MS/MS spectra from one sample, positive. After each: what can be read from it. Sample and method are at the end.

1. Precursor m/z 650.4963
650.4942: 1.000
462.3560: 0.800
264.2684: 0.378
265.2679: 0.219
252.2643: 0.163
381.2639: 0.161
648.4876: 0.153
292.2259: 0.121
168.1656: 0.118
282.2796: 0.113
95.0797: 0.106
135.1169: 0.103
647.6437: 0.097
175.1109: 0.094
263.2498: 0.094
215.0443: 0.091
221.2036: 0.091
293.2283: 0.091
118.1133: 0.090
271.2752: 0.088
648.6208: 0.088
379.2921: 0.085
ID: Best ion formula, uncertain: C36H69NNaO7+. This ion alone may not settle the call. Estimated probability 0.72. Retention 582 s.
Annotated peaks: m/z 135.1169 C10H15+; m/z 175.1109 C12H15O+; m/z 264.2684 C18H34N+; m/z 282.2796 C18H36NO+; m/z 381.2639 C22H37O5+; m/z 462.3560 C26H49NNaO4+; m/z 650.4942 C36H69NNaO7+ precursor

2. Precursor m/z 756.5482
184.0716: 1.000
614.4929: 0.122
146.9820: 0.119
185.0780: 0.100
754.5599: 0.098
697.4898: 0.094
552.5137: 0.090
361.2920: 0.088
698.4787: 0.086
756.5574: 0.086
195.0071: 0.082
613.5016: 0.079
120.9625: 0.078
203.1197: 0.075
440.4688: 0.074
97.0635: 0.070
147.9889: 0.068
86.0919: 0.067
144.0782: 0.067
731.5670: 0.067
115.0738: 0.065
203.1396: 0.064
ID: A weak lead: PC 34:3, C42H78NO8P, [M+H]+. Estimated probability 0.57. Retention 658 s.
Annotated peaks: m/z 97.0635 C6H9O+; m/z 115.0738 C6H11O2+; m/z 361.2920 C20H41O5+; m/z 552.5137 C38H66NO+; m/z 698.4787 C38H69NO8P+ loss of C4H10; m/z 756.5574 C42H79NO8P+ precursor

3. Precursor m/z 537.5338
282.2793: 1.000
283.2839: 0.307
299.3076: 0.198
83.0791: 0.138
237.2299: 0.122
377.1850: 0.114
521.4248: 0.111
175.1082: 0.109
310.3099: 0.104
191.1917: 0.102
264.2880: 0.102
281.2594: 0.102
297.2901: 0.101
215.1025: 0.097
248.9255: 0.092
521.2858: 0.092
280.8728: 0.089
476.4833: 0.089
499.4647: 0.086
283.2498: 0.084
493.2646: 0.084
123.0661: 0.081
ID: C34H69N2O2+; most likely C34H68N2O2 as [M+H]+. No structure assigned. This scan alone may not settle the call. Estimated probability 0.73. Retention 662 s.
Annotated peaks: m/z 237.2299 C15H29N2+; m/z 281.2594 C17H33N2O+; m/z 282.2793 C18H36NO+; m/z 297.2901 C18H37N2O+; m/z 310.3099 C20H40NO+; m/z 476.4833 C32H62NO+ loss of C2H7NO
Candidates for C34H68N2O2 [M+H]+, with the chance of each: N-[2-(hexadecanoylamino)ethyl]hexadecanamide, CCCCCCCCCCCCCCCC(=O)NCCNC(=O)CCCCCCCCCCCCCCC 21%; 2-hexyl-N-[2-(2-hexyldecanoylamino)ethyl]decanamide, CCCCCCCCC(CCCCCC)C(=O)NCCNC(=O)C(CCCCCC)CCCCCCCC 3%; something else 76%

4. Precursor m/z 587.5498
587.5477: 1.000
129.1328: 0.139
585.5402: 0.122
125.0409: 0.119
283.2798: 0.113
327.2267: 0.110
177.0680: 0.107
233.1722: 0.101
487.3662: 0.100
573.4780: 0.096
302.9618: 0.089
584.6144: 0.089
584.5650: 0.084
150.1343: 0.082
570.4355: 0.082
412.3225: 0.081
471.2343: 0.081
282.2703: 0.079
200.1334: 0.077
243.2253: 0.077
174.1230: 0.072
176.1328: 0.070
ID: Ion formula C36H72N2NaO2+; adduct and structure open. This ion alone may not settle the call. Retention 645 s.

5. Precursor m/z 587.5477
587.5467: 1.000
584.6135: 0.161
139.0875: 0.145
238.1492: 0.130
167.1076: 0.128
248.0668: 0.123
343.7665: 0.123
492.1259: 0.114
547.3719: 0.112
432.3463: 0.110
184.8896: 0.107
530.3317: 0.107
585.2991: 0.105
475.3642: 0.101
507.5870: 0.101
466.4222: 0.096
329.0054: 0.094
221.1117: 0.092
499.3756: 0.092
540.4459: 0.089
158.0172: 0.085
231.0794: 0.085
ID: Ion formula C36H72N2NaO2+; adduct and structure open. This ion alone may not settle the call. Retention 685 s.

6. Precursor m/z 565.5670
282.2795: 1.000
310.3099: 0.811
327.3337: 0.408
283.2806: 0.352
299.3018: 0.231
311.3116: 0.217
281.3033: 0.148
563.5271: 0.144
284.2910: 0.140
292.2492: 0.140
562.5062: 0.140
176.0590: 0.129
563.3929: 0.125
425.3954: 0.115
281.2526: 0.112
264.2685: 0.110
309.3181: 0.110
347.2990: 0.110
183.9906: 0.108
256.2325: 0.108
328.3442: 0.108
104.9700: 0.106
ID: Best ion formula, uncertain: C36H73N2O2+. Retention 646 s.

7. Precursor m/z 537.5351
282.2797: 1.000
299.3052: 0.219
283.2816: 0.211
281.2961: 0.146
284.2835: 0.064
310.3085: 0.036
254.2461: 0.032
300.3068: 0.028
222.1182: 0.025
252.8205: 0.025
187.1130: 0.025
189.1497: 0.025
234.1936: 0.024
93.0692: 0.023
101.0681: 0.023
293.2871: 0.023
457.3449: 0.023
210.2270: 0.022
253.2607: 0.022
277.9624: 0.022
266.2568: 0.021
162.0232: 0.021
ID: Tentatively N-[2-(hexadecanoylamino)ethyl]hexadecanamide, CCCCCCCCCCCCCCCC(=O)NCCNC(=O)CCCCCCCCCCCCCCC or a related isomer (C34H68N2O2, [M+H]+). Likely class: Fatty Acyls. Estimated probability 0.64. Retention 629 s.
Annotated peaks: m/z 281.2961 C18H37N2+; m/z 282.2797 C18H36NO+; m/z 299.3052 C18H39N2O+
Candidates for C34H68N2O2 [M+H]+, with the chance of each: N-[2-(hexadecanoylamino)ethyl]hexadecanamide, CCCCCCCCCCCCCCCC(=O)NCCNC(=O)CCCCCCCCCCCCCCC 64%; something else 36%

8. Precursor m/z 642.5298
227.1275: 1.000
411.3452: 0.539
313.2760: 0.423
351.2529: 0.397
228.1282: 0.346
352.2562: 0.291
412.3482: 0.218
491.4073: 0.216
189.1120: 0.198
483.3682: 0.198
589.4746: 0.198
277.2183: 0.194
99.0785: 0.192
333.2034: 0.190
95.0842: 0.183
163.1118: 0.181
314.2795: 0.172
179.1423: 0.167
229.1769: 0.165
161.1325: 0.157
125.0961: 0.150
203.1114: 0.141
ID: Best ion formula, uncertain: C37H72NO7+. Estimated probability 0.54. Retention 610 s.
Annotated peaks: m/z 95.0842 C7H11+; m/z 125.0961 C8H13O+; m/z 161.1325 C12H17+; m/z 163.1118 C11H15O+; m/z 179.1423 C12H19O+; m/z 189.1120 C9H17O4+; m/z 227.1275 C12H19O4+; m/z 333.2034 C20H29O4+; m/z 351.2529 C21H35O4+; m/z 411.3452 C25H47O4+; m/z 483.3682 C28H51O6+

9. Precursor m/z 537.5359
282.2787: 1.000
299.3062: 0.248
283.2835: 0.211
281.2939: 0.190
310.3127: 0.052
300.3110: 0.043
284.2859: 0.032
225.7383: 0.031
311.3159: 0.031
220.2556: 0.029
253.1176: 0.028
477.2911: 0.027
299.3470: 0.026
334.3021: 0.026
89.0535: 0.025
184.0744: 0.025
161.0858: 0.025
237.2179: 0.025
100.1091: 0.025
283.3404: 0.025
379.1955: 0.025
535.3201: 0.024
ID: Tentatively N-[2-(hexadecanoylamino)ethyl]hexadecanamide, CCCCCCCCCCCCCCCC(=O)NCCNC(=O)CCCCCCCCCCCCCCC or a related isomer (C34H68N2O2, [M+H]+). Estimated probability 0.64. Retention 630 s.
Annotated peaks: m/z 281.2939 C18H37N2+; m/z 282.2787 C18H36NO+; m/z 299.3062 C18H39N2O+
Candidates for C34H68N2O2 [M+H]+, with the chance of each: N-[2-(hexadecanoylamino)ethyl]hexadecanamide, CCCCCCCCCCCCCCCC(=O)NCCNC(=O)CCCCCCCCCCCCCCC 64%; something else 36%

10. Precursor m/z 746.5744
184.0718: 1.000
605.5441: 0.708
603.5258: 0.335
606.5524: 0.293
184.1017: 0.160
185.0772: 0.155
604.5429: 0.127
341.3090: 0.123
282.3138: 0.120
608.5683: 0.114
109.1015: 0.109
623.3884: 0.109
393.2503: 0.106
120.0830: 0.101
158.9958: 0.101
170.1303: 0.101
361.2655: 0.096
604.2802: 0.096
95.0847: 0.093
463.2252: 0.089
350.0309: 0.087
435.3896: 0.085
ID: Best ion formula, uncertain: C41H81NO8P+. Estimated probability 0.74. Retention 418 s.
Annotated peaks: m/z 95.0847 C7H11+; m/z 109.1015 C8H13+; m/z 282.3138 C19H40N+; m/z 604.5429 C35H75NO4P+; m/z 606.5524 C35H77NO4P+

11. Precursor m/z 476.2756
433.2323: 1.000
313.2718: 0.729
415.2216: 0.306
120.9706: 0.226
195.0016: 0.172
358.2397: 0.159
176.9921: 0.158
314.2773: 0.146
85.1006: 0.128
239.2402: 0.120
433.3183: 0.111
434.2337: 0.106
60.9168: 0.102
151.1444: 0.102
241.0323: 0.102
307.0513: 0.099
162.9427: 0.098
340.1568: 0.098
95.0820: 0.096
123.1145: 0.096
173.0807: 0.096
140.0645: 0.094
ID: Probably LPE 16:0, C21H44NO7P, as [M+Na]+. Estimated probability 0.81. Retention 396 s.
Annotated peaks: m/z 85.1006 C6H13+; m/z 173.0807 C8H13O4+; m/z 176.9921 C3H7NaO5P+; m/z 195.0016 C3H9NaO6P+; m/z 313.2718 C19H37O3+; m/z 415.2216 C19H37NaO6P+ loss of C2H7NO; m/z 433.2323 C19H39NaO7P+ loss of C2H5N

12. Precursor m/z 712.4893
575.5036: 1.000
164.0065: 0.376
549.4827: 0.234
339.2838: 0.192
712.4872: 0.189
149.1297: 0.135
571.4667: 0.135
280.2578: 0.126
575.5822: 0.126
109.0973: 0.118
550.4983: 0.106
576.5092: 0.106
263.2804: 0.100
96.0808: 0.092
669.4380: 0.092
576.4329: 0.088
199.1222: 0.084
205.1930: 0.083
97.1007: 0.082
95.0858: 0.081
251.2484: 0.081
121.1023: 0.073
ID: Probably PE 34:4, C39H70NO8P, as [M+H]+. Estimated probability 0.74. Retention 614 s.
Annotated peaks: m/z 95.0858 C7H11+; m/z 96.0808 C6H10N+; m/z 97.1007 C7H13+; m/z 205.1930 C15H25+; m/z 549.4827 C35H65O4+; m/z 571.4667 C37H63O4+; m/z 575.5036 C37H67O4+; m/z 712.4872 C39H71NO8P+ precursor

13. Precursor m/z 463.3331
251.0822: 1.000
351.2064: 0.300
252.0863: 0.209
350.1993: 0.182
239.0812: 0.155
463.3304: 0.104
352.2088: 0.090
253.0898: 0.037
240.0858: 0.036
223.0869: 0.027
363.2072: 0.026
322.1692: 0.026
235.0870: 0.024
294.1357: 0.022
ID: Tentatively 1,4-bis(octylamino)anthracene-9,10-dione, CCCCCCCCNc1ccc(NCCCCCCCC)c2c1C(=O)c1ccccc1C2=O or a related isomer (C30H42N2O2, [M+H]+). Likely class: Anthracenes. Estimated probability 0.52. Retention 669 s.
Annotated peaks: m/z 239.0812 C14H11N2O2+; m/z 251.0822 C15H11N2O2+; m/z 351.2064 C22H27N2O2+; m/z 463.3304 C30H43N2O2+ precursor
Candidates for C30H42N2O2 [M+H]+, with the chance of each: 1,4-bis(octylamino)anthracene-9,10-dione, CCCCCCCCNc1ccc(NCCCCCCCC)c2c1C(=O)c1ccccc1C2=O 26%; 1,4-bis(2-ethylhexylamino)anthracene-9,10-dione, CCCCC(CC)CNc1ccc(NCC(CC)CCCC)c2c1C(=O)c1ccccc1C2=O 26%; something else 48%

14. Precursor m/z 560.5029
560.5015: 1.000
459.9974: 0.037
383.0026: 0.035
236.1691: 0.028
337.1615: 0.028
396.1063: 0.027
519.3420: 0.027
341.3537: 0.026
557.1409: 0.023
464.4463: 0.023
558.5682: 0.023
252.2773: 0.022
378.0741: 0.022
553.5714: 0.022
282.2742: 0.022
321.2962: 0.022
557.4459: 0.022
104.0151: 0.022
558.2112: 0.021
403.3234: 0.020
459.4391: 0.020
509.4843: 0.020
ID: Best ion formula, uncertain: C34H67NNaO3+. This ion alone may not settle the call. Retention 749 s.

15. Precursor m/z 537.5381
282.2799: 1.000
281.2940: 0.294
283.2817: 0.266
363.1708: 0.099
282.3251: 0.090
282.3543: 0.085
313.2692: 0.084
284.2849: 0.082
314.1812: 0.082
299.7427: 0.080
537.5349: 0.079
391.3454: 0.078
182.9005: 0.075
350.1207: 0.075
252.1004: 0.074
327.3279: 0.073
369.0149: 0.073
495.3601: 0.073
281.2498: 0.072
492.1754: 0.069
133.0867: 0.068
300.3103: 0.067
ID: Tentatively N-[2-(hexadecanoylamino)ethyl]hexadecanamide, CCCCCCCCCCCCCCCC(=O)NCCNC(=O)CCCCCCCCCCCCCCC or a related isomer (C34H68N2O2, [M+H]+). This scan alone may not settle the call. Estimated probability 0.50. Retention 622 s.
Annotated peaks: m/z 281.2940 C18H37N2+; m/z 282.2799 C18H36NO+; m/z 537.5349 C34H69N2O2+ precursor
Candidates for C34H68N2O2 [M+H]+, with the chance of each: N-[2-(hexadecanoylamino)ethyl]hexadecanamide, CCCCCCCCCCCCCCCC(=O)NCCNC(=O)CCCCCCCCCCCCCCC 32%; something else 68%

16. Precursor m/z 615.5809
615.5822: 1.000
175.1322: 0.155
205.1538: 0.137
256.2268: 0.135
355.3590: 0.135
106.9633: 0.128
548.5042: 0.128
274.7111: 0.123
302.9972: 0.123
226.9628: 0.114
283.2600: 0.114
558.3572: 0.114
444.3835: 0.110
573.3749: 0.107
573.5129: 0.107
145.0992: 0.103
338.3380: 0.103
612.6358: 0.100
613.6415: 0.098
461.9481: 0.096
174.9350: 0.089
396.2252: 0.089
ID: Best ion formula, uncertain: C38H76N2NaO2+. This ion alone may not settle the call. Retention 763 s.

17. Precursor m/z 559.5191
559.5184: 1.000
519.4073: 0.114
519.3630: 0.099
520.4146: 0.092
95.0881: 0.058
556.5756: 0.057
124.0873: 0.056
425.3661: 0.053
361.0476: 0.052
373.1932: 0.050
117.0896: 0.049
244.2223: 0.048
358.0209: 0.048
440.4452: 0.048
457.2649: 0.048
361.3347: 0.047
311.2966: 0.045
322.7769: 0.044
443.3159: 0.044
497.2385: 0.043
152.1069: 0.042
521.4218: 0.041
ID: Best ion formula, uncertain: C34H68N2NaO2+. This ion alone may not settle the call. Retention 623 s.

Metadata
Organism listed for the study: Homo sapiens
Instrument: maXis
Preparation in this study: Sputum-derived communities cultured in tubes, sectioned by depth, extracted with solvent; LC-MS/MS on a Bruker maXis.
Material: sputum culture section
Project: 3D WinCF Tubes
